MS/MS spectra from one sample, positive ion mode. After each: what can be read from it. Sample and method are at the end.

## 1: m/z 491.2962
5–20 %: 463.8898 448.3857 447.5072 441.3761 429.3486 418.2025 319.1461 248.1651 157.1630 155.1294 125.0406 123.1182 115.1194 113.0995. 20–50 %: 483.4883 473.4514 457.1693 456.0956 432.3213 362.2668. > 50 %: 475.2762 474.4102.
Low-mass fragments fit 155.1294 C7H15N4+. Retention time: 11.9 min.

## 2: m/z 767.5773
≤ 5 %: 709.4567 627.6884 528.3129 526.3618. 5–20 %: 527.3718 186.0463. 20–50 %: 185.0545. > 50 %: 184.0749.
Best ion formula, uncertain: C44H81NO7P+. What was isolated is the M+1 isotope of that ion. (p = 0.74). Retention time: 19.8 min.

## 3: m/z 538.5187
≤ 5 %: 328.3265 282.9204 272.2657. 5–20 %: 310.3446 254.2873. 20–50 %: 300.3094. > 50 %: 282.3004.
Ion formula C34H68NO3+; adduct and structure open. This scan alone may not settle the call. Much of the strong signal is not assigned to this ion. Retention time: 22.4 min.

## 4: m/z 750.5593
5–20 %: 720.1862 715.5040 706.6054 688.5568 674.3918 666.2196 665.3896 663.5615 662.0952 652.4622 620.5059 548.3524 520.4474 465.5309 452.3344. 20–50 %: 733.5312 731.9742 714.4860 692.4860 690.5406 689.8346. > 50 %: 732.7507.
Precursor loses NH3 to 733.5312, C2H4O2 to 690.5406. Retention time: 30.6 min.

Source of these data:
Instrument: LTQ Velos ETD
Method: LC-MS/MS lipidomics positive mode
Run type: pooled QC
Data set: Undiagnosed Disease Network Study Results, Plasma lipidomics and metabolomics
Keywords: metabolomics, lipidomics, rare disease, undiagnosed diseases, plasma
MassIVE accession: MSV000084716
